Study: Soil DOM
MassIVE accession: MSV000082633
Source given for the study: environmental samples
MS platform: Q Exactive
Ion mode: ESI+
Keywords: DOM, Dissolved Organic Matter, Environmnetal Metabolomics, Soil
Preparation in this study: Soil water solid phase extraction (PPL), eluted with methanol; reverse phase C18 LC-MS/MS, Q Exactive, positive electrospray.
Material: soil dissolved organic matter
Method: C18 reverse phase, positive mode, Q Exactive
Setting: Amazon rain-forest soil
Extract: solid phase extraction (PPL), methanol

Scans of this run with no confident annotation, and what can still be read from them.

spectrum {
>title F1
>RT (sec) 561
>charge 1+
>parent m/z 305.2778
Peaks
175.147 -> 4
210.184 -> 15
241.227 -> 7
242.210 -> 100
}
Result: Ion formula probably C16H37N2O3+. Another ion of the same compound would help confirm this. (p = 0.60).
Peaks:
  242.210 = C14H28NO2+ (loss of C2H9NO)
  241.227 = C14H29N2O+ (loss of C2H8O2)
  210.184 = C13H24NO+ (loss of C3H13NO2)

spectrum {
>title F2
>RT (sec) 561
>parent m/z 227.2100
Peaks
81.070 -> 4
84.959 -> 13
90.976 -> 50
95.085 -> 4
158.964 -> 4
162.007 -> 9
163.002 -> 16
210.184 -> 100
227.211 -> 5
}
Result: Ion formula probably C13H27N2O+. (p = 0.79).
Peaks:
  227.211 = C13H27N2O+ (precursor)
  210.184 = C13H24NO+ (loss of NH3)
  81.070 = C6H9+ (loss of C7H18N2O)

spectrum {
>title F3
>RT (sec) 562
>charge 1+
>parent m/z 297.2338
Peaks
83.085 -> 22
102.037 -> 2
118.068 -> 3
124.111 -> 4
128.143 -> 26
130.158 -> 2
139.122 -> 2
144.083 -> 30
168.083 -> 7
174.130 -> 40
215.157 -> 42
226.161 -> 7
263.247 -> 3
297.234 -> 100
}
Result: Fragments with one fitting formula: 128.143 C8H18N+, 124.111 C8H14N+, 83.085 C6H11+. Formula candidates: C17H33N2S+ (100% of fragment height).

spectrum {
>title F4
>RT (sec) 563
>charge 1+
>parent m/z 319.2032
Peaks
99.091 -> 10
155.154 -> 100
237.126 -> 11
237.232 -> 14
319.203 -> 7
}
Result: Fragments with one fitting formula: 155.154 C9H19N2+, 99.091 C5H11N2+. Formula candidates: C15H31N2O3S+ (100% of fragment height).

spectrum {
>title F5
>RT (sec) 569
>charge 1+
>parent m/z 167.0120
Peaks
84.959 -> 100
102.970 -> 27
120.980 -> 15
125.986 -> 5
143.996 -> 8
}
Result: Reads as inorganic or metal-containing ion. (p = 0.80)

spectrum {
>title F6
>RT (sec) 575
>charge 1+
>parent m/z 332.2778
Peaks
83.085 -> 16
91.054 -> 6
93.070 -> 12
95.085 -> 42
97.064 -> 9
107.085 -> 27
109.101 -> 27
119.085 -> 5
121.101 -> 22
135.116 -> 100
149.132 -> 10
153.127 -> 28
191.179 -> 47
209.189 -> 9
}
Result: Ion C18H38NO4+, likely [M+NH4]+ of C18H34O4; structure open. (p = 0.89).
Peaks:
  153.127 = C10H17O+ (loss of C8H21NO3)
  149.132 = C11H17+ (loss of C7H21NO4)
  135.116 = C10H15+ (loss of C8H23NO4)
  121.101 = C9H13+
  119.085 = C9H11+
  109.101 = C8H13+
  107.085 = C8H11+
  97.064 = C6H9O+
  95.085 = C7H11+
  93.070 = C7H9+
  91.054 = C7H7+
  83.085 = C6H11+
Chance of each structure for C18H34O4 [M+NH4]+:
  0.29 CC(C)CC(C)(C#CC(C)(CC(C)C)OCCO)OCCO
  0.71 something else

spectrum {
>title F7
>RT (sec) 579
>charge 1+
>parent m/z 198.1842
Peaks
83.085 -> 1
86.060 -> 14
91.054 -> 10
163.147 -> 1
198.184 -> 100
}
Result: Tentatively the lipid FA 11:1 amide of methylamine (C12H23NO, [M+H]+). (p = 0.52).
Peaks:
  198.184 = C12H24NO+ (precursor)
  163.147 = C12H19+ (loss of H2O + NH3)
  91.054 = C7H7+ (loss of C5H17NO)
  86.060 = C4H8NO+ (loss of C8H16)
  83.085 = C6H11+ (loss of C6H13NO)

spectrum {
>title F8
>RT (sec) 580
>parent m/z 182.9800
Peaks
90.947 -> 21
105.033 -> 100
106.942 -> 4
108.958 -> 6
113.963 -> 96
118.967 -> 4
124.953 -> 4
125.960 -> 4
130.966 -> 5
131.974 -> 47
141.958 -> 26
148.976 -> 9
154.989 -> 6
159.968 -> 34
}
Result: Reads as inorganic or metal-containing ion. (p = 0.80)

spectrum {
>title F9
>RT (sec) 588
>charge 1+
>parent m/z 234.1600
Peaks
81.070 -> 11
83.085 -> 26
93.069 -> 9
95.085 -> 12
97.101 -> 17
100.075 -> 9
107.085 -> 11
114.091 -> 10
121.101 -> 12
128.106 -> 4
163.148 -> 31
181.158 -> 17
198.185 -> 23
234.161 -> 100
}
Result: Ion formula probably C12H25ClNO+. This scan alone may not settle the call. (p = 0.70).
Peaks:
  234.161 = C12H25ClNO+ (precursor)
  198.185 = C12H24NO+ (loss of HCl)
  128.106 = C7H14NO+ (loss of C5H11Cl)
  121.101 = C9H13+ (loss of C3H12ClNO)
  114.091 = C6H12NO+ (loss of C6H13Cl)
  107.085 = C8H11+ (loss of C4H14ClNO)
  100.075 = C5H10NO+ (loss of C7H15Cl)
  97.101 = C7H13+ (loss of C5H12ClNO)
  95.085 = C7H11+ (loss of C5H14ClNO)
  93.069 = C7H9+ (loss of C5H16ClNO)
  83.085 = C6H11+ (loss of C6H14ClNO)
  81.070 = C6H9+ (loss of C6H16ClNO)

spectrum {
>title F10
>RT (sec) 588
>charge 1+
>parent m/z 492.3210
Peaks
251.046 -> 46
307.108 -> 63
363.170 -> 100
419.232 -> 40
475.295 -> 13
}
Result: Tentatively bis(2,4-ditert-butylphenyl) hydrogen phosphate, CC(C)(C)c1ccc(OP(=O)(O)Oc2ccc(C(C)(C)C)cc2C(C)(C)C)c(C(C)(C)C)c1 (C28H43O4P, [M+NH4]+). Likely class: Organic phosphoric acids and derivatives. (p = 0.64).
Peaks:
  475.295 = C28H44O4P+ (loss of NH3)
  419.232 = C24H36O4P+ (loss of C4H11N)
  363.170 = C20H28O4P+ (loss of C8H19N)
  307.108 = C16H20O4P+ (loss of C12H27N)
  251.046 = C12H12O4P+
Chance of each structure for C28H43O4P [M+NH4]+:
  0.64 bis(2,4-ditert-butylphenyl) hydrogen phosphate, CC(C)(C)c1ccc(OP(=O)(O)Oc2ccc(C(C)(C)C)cc2C(C)(C)C)c(C(C)(C)C)c1
  0.04 bis(2,6-ditert-butylphenyl) hydrogen phosphate, CC(C)(C)c1cccc(C(C)(C)C)c1OP(=O)(O)Oc1c(C(C)(C)C)cccc1C(C)(C)C
  0.03 bis(3,5-ditert-butylphenyl) hydrogen phosphate, CC(C)(C)c1cc(OP(=O)(O)Oc2cc(C(C)(C)C)cc(C(C)(C)C)c2)cc(C(C)(C)C)c1
  0.29 something else

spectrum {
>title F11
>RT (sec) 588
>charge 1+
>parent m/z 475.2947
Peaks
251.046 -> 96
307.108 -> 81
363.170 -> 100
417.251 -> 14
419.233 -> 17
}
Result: Tentatively bis(2,4-ditert-butylphenyl) hydrogen phosphate, CC(C)(C)c1ccc(OP(=O)(O)Oc2ccc(C(C)(C)C)cc2C(C)(C)C)c(C(C)(C)C)c1 (C28H43O4P, [M+H]+). Likely class: Organic phosphoric acids and derivatives. (p = 0.59).
Peaks:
  419.233 = C24H36O4P+ (loss of C4H8)
  363.170 = C20H28O4P+ (loss of C8H16)
  307.108 = C16H20O4P+ (loss of C12H24)
  251.046 = C12H12O4P+
Chance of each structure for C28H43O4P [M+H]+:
  0.59 bis(2,4-ditert-butylphenyl) hydrogen phosphate, CC(C)(C)c1ccc(OP(=O)(O)Oc2ccc(C(C)(C)C)cc2C(C)(C)C)c(C(C)(C)C)c1
  0.41 something else

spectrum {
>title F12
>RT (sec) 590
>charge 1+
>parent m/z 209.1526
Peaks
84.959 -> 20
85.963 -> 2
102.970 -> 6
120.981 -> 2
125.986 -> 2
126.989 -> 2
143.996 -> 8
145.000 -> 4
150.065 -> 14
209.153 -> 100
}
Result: Ion formula probably C13H21O2+. Possibly formed in the source.

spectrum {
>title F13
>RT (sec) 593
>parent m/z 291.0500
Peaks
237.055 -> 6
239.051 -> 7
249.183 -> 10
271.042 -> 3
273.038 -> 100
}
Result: Ion formula probably C14H11O7+. (p = 0.66).
Peaks:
  273.038 = C14H9O6+ (loss of H2O)

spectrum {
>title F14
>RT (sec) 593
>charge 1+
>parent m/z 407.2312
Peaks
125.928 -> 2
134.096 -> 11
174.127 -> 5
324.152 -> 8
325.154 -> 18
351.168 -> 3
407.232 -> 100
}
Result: Ion formula probably C25H31N2O3+. (p = 0.52).
Peaks:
  407.232 = C25H31N2O3+ (precursor)
  351.168 = C21H23N2O3+ (loss of C4H8)
  325.154 = C19H21N2O3+ (loss of C6H10)
  174.127 = C12H16N+
  134.096 = C9H12N+
Chance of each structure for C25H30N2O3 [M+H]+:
  0.12 CCc1ccc2c(c1)C(C)(C)C1(C=Cc3ccc(OC)c(OC)c3)NC(=O)CCN21
  0.88 something else

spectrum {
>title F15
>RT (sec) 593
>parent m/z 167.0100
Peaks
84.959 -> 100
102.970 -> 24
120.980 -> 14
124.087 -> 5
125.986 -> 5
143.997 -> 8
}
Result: Likely calcium adduct ion: CaC3H8N2O2Na+. (p = 0.86)

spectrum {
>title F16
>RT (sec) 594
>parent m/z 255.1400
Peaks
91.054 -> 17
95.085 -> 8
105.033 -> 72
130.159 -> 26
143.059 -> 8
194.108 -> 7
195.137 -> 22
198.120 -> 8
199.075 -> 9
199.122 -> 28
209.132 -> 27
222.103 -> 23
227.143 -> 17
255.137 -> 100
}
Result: Fragments with one fitting formula: 95.085 C7H11+, 91.054 C7H7+. Often a marker: 91.054 (benzyl or tropylium); isomers are possible.

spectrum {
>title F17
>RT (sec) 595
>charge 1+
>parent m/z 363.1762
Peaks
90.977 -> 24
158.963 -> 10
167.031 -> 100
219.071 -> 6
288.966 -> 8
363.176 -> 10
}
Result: Ion C18H28NaO6+, likely [M+Na]+ of C18H28O6; structure open. (p = 0.73).
Peaks:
  363.176 = C18H28NaO6+ (precursor)
  167.031 = C6H8NaO4+ (loss of C12H20O2)

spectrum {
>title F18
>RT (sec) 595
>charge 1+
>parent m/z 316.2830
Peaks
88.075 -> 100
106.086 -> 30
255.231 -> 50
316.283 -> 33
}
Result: Likely N,N-bis(2-hydroxyethyl)tetradecanamide, CCCCCCCCCCCCCC(=O)N(CCO)CCO or a close isomer (C18H37NO3, [M+H]+). Likely class: Fatty Acyls. (p = 0.72).
Peaks:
  316.283 = C18H38NO3+ (precursor)
  255.231 = C16H31O2+ (loss of C2H7NO)
  106.086 = C4H12NO2+
  88.075 = C4H10NO+
Chance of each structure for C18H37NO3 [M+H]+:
  0.72 N,N-bis(2-hydroxyethyl)tetradecanamide, CCCCCCCCCCCCCC(=O)N(CCO)CCO
  0.28 something else

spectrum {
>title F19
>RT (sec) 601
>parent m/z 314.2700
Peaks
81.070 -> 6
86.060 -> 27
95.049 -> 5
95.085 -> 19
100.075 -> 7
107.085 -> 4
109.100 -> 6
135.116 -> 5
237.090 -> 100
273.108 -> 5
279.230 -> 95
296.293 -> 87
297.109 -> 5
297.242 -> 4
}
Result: Fragments with one fitting formula: 109.100 C8H13+, 100.075 C5H10NO+, 95.085 C7H11+, 95.049 C6H7O+, 86.060 C4H8NO+, 81.070 C6H9+.

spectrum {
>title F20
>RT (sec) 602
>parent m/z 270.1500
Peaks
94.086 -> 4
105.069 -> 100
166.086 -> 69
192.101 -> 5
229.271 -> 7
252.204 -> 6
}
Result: Fragments with one fitting formula: 166.086 C9H12NO2+, 105.069 C8H9+. Formula candidates: C14H24NO2S+ (74% of fragment height).

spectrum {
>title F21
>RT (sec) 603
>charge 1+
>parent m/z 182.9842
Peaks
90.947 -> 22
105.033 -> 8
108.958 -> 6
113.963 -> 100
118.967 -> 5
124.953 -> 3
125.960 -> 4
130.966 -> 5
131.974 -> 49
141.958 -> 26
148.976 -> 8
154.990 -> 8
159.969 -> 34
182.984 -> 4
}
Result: Reads as inorganic or metal-containing ion. (p = 0.80)

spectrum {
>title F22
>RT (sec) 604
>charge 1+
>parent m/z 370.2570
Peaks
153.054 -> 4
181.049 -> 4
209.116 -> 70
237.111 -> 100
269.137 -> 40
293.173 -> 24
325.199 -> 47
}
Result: Ion formula probably C20H36NO5+. (p = 0.60).
Peaks:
  325.199 = C18H29O5+ (loss of C2H7N)
  293.173 = C17H25O4+ (loss of C3H11NO)
  269.137 = C14H21O5+ (loss of C6H15N)
  209.116 = C12H17O3+ (loss of C8H19NO2)

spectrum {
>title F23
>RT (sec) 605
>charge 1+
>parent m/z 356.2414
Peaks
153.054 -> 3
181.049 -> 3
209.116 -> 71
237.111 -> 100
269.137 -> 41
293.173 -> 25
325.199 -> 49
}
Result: Ion formula probably C19H34NO5+. Another ion of the same compound would help confirm this. (p = 0.62).
Peaks:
  325.199 = C18H29O5+ (loss of CH5N)
  293.173 = C17H25O4+ (loss of C2H9NO)
  269.137 = C14H21O5+ (loss of C5H13N)
  209.116 = C12H17O3+ (loss of C7H17NO2)

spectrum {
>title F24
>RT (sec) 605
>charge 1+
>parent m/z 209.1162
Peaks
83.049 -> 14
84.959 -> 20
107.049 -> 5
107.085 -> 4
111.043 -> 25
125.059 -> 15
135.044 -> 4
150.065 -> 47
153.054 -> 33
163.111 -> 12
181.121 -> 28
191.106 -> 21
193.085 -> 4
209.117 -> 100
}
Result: Ion formula C12H17O3+; adduct and structure open. (p = 0.99).
Peaks:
  209.117 = C12H17O3+ (precursor)
  193.085 = C11H13O3+ (loss of CH4)
  191.106 = C12H15O2+ (loss of H2O)
  181.121 = C11H17O2+ (loss of CO)
  163.111 = C11H15O+ (loss of CH2O2)
  153.054 = C8H9O3+ (loss of C4H8)
  135.044 = C8H7O2+ (loss of C4H10O)
  125.059 = C7H9O2+ (loss of C5H8O)
  111.043 = C6H7O2+ (loss of C6H10O)
  107.085 = C8H11+ (loss of C4H6O3)
  107.049 = C7H7O+ (loss of C5H10O2)
  83.049 = C5H7O+ (loss of C7H10O2)

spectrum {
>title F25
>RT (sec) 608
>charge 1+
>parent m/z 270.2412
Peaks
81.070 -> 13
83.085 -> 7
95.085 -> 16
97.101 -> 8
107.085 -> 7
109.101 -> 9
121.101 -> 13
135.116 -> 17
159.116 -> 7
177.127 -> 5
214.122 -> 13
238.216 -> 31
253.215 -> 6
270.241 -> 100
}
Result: Ion C16H32NO2+, likely [M+H]+ of C16H31NO2; structure open. (p = 0.86).
Peaks:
  270.241 = C16H32NO2+ (precursor)
  253.215 = C16H29O2+ (loss of NH3)
  238.216 = C15H28NO+ (loss of CH4O)
  135.116 = C10H15+ (loss of C6H17NO2)
  121.101 = C9H13+ (loss of C7H19NO2)
  109.101 = C8H13+ (loss of C8H19NO2)
  107.085 = C8H11+ (loss of C8H21NO2)
  97.101 = C7H13+ (loss of C9H19NO2)
  95.085 = C7H11+ (loss of C9H21NO2)
  83.085 = C6H11+ (loss of C10H21NO2)
  81.070 = C6H9+ (loss of C10H23NO2)
Chance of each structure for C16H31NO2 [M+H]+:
  0.11 COC(=O)CCCCCCCC=CCCCCCN (in silico)
  0.89 something else

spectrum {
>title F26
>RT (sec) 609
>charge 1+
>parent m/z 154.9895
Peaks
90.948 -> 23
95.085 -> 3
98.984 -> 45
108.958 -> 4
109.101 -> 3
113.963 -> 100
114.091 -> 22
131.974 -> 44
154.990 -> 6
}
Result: Reads as inorganic or metal-containing ion. (p = 0.80)

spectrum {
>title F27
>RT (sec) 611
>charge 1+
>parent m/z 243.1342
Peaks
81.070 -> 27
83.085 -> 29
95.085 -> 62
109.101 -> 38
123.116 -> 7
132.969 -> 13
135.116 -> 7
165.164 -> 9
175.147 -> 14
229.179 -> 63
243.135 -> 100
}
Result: Ion formula C14H20NaO2+; adduct and structure open. Another ion of the same compound would help confirm this. (p = 0.98).
Peaks:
  243.135 = C14H20NaO2+ (precursor)
  175.147 = C13H19+ (loss of CHNaO2)
  135.116 = C10H15+ (loss of C4H5NaO2)
  123.116 = C9H15+ (loss of C5H5NaO2)
  109.101 = C8H13+ (loss of C6H7NaO2)
  95.085 = C7H11+ (loss of C7H9NaO2)
  83.085 = C6H11+ (loss of C8H9NaO2)
  81.070 = C6H9+ (loss of C8H11NaO2)

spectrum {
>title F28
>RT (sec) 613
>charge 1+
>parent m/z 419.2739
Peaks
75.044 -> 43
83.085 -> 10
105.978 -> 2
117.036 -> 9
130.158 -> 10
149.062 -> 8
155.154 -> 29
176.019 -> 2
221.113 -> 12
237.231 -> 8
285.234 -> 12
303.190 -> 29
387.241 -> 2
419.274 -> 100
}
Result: Fragments with one fitting formula: 155.154 C9H19N2+, 130.158 C8H20N+, 83.085 C6H11+, 75.044 C3H7O2+. Formula candidates: C20H39N2O7+ (69% of fragment height).

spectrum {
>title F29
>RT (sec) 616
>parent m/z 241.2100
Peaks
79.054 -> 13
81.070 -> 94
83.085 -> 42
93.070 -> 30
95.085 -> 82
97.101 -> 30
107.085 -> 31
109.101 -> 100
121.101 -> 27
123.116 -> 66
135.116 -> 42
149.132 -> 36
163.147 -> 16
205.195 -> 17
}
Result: Unassigned.
